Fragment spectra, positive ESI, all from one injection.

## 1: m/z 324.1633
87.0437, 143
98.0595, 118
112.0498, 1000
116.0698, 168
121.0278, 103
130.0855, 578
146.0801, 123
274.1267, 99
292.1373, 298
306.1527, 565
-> Precursor loses H2O to 306.1527, CH4O to 292.1373. By mass alone: 146.0801 C6H12NO3+, 130.0855 C6H12NO2+, 116.0698 C5H10NO2+, 112.0498 C4H6N3O+, 98.0595 C5H8NO+, 87.0437 C4H7O2+. Formula: undetermined. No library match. RT 0.8 min.

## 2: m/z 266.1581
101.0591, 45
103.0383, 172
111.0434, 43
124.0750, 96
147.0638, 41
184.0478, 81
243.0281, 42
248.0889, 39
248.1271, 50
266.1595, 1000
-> Ion formula probably C11H24NO6+. A better scan would help confirm this. (p = 0.81). RT 0.9 min.
Peak formulas, by exact mass: 101.0591 = C5H9O2+; 103.0383 = C4H7O3+; 111.0434 = C6H7O2+; 124.0750 = C7H10NO+; 147.0638 = C6H11O4+; 266.1595 = C11H24NO6+ (precursor)

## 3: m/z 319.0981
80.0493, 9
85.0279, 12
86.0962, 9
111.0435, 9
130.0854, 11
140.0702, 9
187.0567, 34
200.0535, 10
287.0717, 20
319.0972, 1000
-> Precursor loses CH4O to 287.0717, C5H8O4 to 187.0567. By mass alone: 111.0435 C6H7O2+, 86.0962 C5H12N+, 85.0279 C4H5O2+, 80.0493 C5H6N+. Often a marker: 86.0962 (leucine or isoleucine immonium); isomers are possible. Formula: undetermined. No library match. RT 0.9 min.

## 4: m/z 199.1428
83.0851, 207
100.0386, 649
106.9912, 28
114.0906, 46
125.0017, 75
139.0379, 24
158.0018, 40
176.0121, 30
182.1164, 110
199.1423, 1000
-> Ion C10H19N2O2+, likely [M+H]+ of C10H18N2O2; structure open. (p = 0.72). RT 1.0 min.
Peak formulas, by exact mass: 83.0851 = C6H11+; 100.0386 = C4H6NO2+ (C6H13N lost); 114.0906 = C6H12NO+ (C4H7NO lost); 182.1164 = C10H16NO2+ (NH3 lost); 199.1423 = C10H19N2O2+ (precursor)

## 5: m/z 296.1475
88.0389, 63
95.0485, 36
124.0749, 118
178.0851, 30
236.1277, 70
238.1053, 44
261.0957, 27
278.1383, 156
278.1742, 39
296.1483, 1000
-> Composition C15H22NO5+; not identified further. (p = 0.99). RT 1.1 min.
Peak formulas, by exact mass: 88.0389 = C3H6NO2+; 95.0485 = C6H7O+; 124.0749 = C7H10NO+; 178.0851 = C10H12NO2+; 238.1053 = C12H16NO4+ (C3H6O lost); 296.1483 = C15H22NO5+ (precursor)

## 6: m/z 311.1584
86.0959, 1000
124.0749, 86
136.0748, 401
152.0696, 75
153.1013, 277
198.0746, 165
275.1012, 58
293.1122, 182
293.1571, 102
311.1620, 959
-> Ranked ion formulas (unconfirmed): C15H23N2O5+, score 0.51. The first would be C15H22N2O5 as [M+H]+. If C15H23N2O5+: assigned ions: 198.0746 C9H12NO4+, 153.1013 C8H13N2O+, 152.0696 C8H10NO2+, 136.0748 C8H10NO+, 124.0749 C7H10NO+, 86.0959 C5H12N+. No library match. RT 1.1 min.

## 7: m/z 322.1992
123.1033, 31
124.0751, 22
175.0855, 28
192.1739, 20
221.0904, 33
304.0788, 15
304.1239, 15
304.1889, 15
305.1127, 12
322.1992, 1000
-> Ion formula probably C18H28NO4+. (p = 0.57). RT 1.3 min.
Peak formulas, by exact mass: 124.0751 = C7H10NO+; 192.1739 = C13H22N+; 304.1889 = C18H26NO3+ (H2O lost); 322.1992 = C18H28NO4+ (precursor)

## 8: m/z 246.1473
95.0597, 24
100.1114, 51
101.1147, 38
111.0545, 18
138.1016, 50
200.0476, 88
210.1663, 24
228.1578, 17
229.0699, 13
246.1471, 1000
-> Ion formula probably C15H20NO2+. A better scan would help confirm this. RT 1.3 min.

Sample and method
Source given for the study: environmental samples
MS platform: Q Exactive
Setting: BEAST 2018 mesocosm experiment
Extract: PPL solid-phase extraction
Material: seawater dissolved organic matter
Bloom: 3
Study: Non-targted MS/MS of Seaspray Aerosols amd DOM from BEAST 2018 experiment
